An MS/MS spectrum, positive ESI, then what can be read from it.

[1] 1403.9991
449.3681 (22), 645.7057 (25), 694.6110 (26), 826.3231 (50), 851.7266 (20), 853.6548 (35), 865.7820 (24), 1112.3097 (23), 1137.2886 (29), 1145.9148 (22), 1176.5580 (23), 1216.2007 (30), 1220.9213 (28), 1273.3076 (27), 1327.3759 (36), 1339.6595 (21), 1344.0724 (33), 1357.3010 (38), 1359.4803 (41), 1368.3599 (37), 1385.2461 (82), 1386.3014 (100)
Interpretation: Best ion formula, uncertain: C77H145O17P2+. This ion alone may not settle the call. Much of the strong signal is not assigned to this ion. Eluted at 25.4 min.

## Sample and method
Organism or sample type: Homo sapiens
Mass spectrometer: LTQ Orbitrap Velos
Strain: HEK293T-ACE2
Time: 24 h
Material: cells
Treatment: mock infection
Data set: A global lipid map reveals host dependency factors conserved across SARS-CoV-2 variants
